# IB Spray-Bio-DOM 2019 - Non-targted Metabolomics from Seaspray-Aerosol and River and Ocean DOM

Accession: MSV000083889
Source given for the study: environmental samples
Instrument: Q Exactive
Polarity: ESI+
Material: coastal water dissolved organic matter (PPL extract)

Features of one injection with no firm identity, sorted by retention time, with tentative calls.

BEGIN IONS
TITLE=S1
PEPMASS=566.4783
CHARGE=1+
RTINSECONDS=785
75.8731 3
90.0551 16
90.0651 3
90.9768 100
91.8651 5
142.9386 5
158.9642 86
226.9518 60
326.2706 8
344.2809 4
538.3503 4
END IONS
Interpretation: Ion formula C34H64NO5+; adduct and structure open. A better scan would help confirm this. Some main peaks are unassigned, so the spectrum may be mixed.

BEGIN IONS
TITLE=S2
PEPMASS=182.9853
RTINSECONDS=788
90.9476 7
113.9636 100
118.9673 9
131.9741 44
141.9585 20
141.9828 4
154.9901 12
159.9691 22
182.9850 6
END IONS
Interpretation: Reads as inorganic or metal-containing ion. (p = 0.80)

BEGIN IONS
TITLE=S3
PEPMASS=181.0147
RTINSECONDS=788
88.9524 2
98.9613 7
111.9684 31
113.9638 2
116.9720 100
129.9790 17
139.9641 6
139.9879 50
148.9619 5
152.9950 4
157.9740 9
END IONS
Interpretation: Reads as inorganic or metal-containing ion. (p = 0.80)

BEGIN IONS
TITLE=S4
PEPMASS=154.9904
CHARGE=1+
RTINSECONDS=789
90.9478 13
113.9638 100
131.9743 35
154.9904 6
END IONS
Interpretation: Reads as inorganic or metal-containing ion. (p = 0.80)

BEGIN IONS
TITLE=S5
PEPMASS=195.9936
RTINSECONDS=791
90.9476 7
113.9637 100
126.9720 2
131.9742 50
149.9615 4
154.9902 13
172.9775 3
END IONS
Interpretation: Reads as inorganic or metal-containing ion. (p = 0.80)

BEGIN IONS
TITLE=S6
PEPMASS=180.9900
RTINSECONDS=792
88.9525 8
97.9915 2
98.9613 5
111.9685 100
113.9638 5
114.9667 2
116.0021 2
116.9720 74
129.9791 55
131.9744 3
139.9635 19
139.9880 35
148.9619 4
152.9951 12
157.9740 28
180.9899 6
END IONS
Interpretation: Reads as inorganic or metal-containing ion. (p = 0.80)

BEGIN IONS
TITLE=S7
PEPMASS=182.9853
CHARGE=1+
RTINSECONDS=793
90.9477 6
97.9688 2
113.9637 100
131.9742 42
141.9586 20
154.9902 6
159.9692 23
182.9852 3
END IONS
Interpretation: Reads as inorganic or metal-containing ion. (p = 0.80)

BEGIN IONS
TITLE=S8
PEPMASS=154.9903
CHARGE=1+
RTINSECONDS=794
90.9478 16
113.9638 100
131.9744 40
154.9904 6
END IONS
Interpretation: Reads as inorganic or metal-containing ion. (p = 0.80)

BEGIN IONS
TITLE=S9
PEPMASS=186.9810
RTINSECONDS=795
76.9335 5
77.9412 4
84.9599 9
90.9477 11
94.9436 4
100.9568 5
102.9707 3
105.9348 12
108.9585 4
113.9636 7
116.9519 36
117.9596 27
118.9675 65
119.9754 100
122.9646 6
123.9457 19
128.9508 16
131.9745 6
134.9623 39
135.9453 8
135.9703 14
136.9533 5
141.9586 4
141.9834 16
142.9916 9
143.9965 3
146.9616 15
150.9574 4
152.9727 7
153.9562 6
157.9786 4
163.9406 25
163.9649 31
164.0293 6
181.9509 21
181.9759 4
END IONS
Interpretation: Reads as inorganic or metal-containing ion. (p = 0.80)

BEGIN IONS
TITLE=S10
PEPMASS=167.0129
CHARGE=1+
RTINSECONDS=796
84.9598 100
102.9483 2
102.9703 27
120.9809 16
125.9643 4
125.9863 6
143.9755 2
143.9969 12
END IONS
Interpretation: Reads as inorganic or metal-containing ion. (p = 0.80)

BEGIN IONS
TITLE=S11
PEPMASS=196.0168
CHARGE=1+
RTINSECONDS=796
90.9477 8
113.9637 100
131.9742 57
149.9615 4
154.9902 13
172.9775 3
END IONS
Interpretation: Reads as inorganic or metal-containing ion. (p = 0.80)

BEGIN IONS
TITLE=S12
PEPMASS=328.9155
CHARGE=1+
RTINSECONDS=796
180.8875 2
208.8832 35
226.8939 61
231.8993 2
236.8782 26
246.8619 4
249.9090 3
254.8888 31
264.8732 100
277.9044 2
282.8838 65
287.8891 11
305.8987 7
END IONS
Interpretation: Reads as inorganic or metal-containing ion. (p = 0.80)

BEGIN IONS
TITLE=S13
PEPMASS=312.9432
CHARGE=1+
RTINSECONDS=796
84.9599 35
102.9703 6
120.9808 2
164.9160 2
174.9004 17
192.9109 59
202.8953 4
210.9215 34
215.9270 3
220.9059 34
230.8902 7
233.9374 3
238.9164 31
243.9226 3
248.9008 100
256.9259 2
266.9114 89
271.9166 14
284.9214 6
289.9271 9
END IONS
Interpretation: Reads as inorganic or metal-containing ion. (p = 0.80)

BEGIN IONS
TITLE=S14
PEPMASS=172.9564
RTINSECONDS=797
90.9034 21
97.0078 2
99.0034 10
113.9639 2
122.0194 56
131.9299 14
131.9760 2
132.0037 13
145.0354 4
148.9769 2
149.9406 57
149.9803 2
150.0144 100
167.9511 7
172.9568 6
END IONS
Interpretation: Probably not a sample metabolite as such: iron adduct ion, FeC4H6N2Cl+. A better scan would help confirm this. (p = 0.95)

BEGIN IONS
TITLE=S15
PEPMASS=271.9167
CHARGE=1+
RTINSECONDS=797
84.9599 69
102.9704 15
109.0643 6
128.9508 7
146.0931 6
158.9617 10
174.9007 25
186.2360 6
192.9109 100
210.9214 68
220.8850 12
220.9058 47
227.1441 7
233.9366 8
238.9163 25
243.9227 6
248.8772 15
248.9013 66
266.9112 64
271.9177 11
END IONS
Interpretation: Reads as inorganic or metal-containing ion. (p = 0.80)

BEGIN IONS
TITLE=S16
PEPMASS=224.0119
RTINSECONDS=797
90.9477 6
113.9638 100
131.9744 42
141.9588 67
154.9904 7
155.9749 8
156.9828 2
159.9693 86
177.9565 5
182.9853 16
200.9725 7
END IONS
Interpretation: Reads as inorganic or metal-containing ion. (p = 0.80)
